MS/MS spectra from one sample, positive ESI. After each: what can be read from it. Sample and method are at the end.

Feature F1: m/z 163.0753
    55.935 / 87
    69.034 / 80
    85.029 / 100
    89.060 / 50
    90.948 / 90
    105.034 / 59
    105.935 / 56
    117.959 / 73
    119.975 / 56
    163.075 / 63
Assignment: Composition C10H11O2+; not identified further. RT = 551 s

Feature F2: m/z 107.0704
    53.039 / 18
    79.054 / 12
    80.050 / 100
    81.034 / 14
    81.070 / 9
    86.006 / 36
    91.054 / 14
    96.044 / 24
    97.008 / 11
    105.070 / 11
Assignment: C4H11O3+; most likely C4H10O3 as [M+H]+. No structure assigned. Some main peaks are unassigned, so the spectrum may be mixed. RT = 118 s

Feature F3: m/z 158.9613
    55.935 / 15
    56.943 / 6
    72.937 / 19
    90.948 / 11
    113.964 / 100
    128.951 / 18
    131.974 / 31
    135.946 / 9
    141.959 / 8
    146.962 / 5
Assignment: Reads as inorganic or metal-containing ion. (p = 0.80). RT = 527 s

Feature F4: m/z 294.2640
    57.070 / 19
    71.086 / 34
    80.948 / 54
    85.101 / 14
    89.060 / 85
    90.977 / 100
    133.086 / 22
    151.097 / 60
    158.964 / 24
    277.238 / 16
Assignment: C15H36NO4+; most likely C15H32O4 as [M+NH4]+. No structure assigned. (p = 0.94). RT = 305 s.
Possible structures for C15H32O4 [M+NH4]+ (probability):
  2-[2-(2-nonoxyethoxy)ethoxy]ethanol, CCCCCCCCCOCCOCCOCCO (0.49)
  2-[2-[2-(7-methyloctoxy)ethoxy]ethoxy]ethanol, CC(C)CCCCCCOCCOCCOCCO (0.04)
  2-[2-[2-(6-methyloctoxy)ethoxy]ethoxy]ethanol, CCC(C)CCCCCOCCOCCOCCO (0.04)
  none of these (0.43)
Assigned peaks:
  277.238 = C15H33O4+ (loss of NH3)
  151.097 = C6H15O4+
  85.101 = C6H13+
  71.086 = C5H11+
  57.070 = C4H9+

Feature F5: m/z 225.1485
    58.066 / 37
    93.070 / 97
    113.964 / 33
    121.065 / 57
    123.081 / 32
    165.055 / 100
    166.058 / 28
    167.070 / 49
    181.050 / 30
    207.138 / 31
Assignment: Tentative composition C13H21O3+. (p = 0.88). RT = 557 s.
Assigned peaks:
  207.138 = C13H19O2+ (loss of H2O)
  167.070 = C9H11O3+ (loss of C4H10)
  123.081 = C8H11O+
  121.065 = C8H9O+
  93.070 = C7H9+

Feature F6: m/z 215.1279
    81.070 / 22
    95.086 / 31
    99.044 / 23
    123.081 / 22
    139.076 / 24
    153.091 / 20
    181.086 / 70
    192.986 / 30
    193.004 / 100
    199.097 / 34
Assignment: Tentative composition C11H19O4+. (p = 0.88). RT = 565 s.
Assigned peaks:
  199.097 = C10H15O4+ (loss of CH4)
  181.086 = C10H13O3+ (loss of CH6O)
  153.091 = C9H13O2+ (loss of C2H6O2)
  139.076 = C8H11O2+ (loss of C3H8O2)
  123.081 = C8H11O+ (loss of C3H8O3)
  99.044 = C5H7O2+
  95.086 = C7H11+
  81.070 = C6H9+

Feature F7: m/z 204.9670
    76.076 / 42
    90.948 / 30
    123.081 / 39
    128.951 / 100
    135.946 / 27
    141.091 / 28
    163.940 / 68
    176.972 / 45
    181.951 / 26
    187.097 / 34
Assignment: Reads as inorganic or metal-containing ion. (p = 0.80). RT = 530 s

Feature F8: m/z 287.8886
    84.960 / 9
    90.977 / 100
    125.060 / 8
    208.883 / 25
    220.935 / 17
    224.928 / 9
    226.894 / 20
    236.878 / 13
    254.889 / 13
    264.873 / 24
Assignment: Reads as inorganic or metal-containing ion. (p = 0.80). RT = 198 s

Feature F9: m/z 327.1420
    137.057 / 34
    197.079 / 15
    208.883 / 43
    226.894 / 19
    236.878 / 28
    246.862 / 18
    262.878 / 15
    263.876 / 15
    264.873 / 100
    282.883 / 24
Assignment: Tentative composition C14H24NaO7+. The call may need more than this one scan. Some main peaks are unassigned, so the spectrum may be mixed. RT = 224 s

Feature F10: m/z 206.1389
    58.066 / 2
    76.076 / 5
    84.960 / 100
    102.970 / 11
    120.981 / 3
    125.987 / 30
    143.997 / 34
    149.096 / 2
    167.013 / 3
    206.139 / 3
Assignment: Composition C9H20NO4+; not identified further. Some main peaks are unassigned, so the spectrum may be mixed. RT = 265 s

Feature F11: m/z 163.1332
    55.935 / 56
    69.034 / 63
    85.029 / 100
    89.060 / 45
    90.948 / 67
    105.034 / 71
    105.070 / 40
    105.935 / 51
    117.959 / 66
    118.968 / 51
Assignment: Tentative composition C8H19O3+. Some main peaks are unassigned, so the spectrum may be mixed. RT = 554 s

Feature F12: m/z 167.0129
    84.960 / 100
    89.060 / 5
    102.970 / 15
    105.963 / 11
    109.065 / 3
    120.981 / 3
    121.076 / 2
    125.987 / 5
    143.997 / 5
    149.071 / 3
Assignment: Reads as inorganic or metal-containing ion. (p = 0.80). RT = 589 s

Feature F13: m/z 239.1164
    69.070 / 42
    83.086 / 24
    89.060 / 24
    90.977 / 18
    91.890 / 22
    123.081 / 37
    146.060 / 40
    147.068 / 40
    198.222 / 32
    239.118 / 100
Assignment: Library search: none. Formula: undetermined. By mass alone: 123.081 C8H11O+, 89.060 C4H9O2+, 83.086 C6H11+, 69.070 C5H9+. RT = 372 s

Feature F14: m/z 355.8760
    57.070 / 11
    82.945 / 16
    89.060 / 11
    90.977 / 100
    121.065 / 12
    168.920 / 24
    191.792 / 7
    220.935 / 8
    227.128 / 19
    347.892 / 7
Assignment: Reads as inorganic or metal-containing ion. (p = 0.65). RT = 410 s

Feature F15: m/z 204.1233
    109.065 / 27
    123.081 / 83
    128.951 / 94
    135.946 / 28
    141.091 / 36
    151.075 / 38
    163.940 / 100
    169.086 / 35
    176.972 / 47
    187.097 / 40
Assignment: C9H18NO4+; most likely C9H14O4 as [M+NH4]+. No structure assigned. Some main peaks are unassigned, so the spectrum may be mixed. RT = 532 s

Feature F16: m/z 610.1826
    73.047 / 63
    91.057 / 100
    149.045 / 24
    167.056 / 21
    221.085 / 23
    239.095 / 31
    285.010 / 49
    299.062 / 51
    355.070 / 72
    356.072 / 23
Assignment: Reads as siloxane background ion. (p = 0.95). RT = 493 s

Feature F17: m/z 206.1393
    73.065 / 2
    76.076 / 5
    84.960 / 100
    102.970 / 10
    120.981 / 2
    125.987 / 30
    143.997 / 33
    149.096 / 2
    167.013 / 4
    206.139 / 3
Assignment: Composition C9H20NO4+; not identified further. Some main peaks are unassigned, so the spectrum may be mixed. RT = 315 s

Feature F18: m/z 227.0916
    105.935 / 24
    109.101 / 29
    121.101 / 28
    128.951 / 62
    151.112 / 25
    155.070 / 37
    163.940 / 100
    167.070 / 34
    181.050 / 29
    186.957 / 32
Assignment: C11H15O5+; most likely C11H14O5 as [M+H]+. No structure assigned. Likely class: Organooxygen compounds. (p = 0.96). RT = 542 s.
Possible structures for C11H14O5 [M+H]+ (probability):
  COc1cc(C(=O)CCO)cc(OC)c1O (0.12)
  3-hydroxy-1-(2-hydroxy-4,5-dimethoxyphenyl)propan-1-one, COc1cc(O)c(C(=O)CCO)cc1OC (0.03)
  none of these (0.85)
Assigned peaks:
  181.050 = C9H9O4+ (loss of C2H6O)
  167.070 = C9H11O3+ (loss of C2H4O2)
  155.070 = C8H11O3+ (loss of C3H4O2)
  121.101 = C9H13+
  109.101 = C8H13+

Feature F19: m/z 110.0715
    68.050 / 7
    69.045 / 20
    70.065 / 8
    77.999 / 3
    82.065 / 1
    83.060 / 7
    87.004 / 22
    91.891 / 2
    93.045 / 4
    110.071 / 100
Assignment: Composition C5H8N3+; not identified further. (p = 1.00). RT = 413 s.
Assigned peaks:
  110.071 = C5H8N3+ precursor
  93.045 = C5H5N2+ (loss of NH3)
  83.060 = C4H7N2+ (loss of HCN)
  70.065 = C4H8N+ (loss of CN2)
  69.045 = C3H5N2+ (loss of C2H3N)
  68.050 = C4H6N+ (loss of CH2N2)

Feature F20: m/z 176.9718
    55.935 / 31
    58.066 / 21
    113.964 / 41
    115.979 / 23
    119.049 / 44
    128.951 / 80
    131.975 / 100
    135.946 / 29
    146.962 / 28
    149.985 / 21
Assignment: Reads as inorganic or metal-containing ion. (p = 0.80). RT = 129 s

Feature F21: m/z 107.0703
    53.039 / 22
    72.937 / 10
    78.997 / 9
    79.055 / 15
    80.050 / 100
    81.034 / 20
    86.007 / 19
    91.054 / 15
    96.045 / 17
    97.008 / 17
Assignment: C4H11O3+; most likely C4H10O3 as [M+H]+. No structure assigned. Some main peaks are unassigned, so the spectrum may be mixed. RT = 600 s

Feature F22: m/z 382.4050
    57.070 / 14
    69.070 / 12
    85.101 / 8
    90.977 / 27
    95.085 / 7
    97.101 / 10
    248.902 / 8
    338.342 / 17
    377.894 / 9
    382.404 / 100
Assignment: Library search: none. Formula: undetermined. By mass alone: 97.101 C7H13+, 95.085 C7H11+, 85.101 C6H13+, 69.070 C5H9+, 57.070 C4H9+. RT = 427 s

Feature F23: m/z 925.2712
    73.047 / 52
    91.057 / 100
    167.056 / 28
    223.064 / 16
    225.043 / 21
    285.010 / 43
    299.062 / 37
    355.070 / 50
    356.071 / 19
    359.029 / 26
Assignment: Reads as siloxane background ion. (p = 0.95). RT = 485 s

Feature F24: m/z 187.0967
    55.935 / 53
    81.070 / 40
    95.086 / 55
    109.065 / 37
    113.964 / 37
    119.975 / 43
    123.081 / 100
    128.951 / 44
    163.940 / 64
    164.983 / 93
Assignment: C9H15O4+; most likely C9H14O4 as [M+H]+. No structure assigned. Some main peaks are unassigned, so the spectrum may be mixed. RT = 600 s

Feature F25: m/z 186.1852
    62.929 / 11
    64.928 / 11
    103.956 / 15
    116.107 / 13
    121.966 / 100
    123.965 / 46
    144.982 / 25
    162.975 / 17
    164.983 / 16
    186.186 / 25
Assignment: Tentative composition C11H24NO+. The call may need more than this one scan. Some main peaks are unassigned, so the spectrum may be mixed. RT = 394 s

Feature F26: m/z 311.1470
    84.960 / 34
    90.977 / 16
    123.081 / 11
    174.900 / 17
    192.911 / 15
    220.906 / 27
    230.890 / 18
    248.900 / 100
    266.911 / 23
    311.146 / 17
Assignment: Tentative composition C14H24NaO6+. Another ion of the same compound would help confirm this. Some main peaks are unassigned, so the spectrum may be mixed. RT = 236 s

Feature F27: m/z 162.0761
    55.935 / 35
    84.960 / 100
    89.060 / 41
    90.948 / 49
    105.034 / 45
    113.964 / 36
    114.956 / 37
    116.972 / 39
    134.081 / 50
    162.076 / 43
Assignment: Composition C6H12NO4+; not identified further. Some main peaks are unassigned, so the spectrum may be mixed. RT = 528 s

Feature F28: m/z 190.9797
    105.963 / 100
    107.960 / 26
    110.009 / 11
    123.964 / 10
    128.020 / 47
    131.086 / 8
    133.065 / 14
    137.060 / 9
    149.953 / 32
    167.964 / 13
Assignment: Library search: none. Formula: undetermined. RT = 135 s

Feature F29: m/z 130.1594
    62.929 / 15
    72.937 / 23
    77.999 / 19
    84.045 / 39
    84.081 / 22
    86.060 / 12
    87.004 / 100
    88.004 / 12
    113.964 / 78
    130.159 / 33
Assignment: Tentative composition C8H20N+. Some main peaks are unassigned, so the spectrum may be mixed. RT = 139 s

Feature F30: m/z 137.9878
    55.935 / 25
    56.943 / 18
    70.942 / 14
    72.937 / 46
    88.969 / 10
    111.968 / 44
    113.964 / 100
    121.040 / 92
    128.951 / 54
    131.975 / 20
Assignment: Reads as inorganic or metal-containing ion. (p = 0.80). RT = 528 s

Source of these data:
Mass spectrometer: Q Exactive
Study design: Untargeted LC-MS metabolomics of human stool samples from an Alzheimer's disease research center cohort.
Run type: blank
Dataset: U19 Stanford ADRC Samples
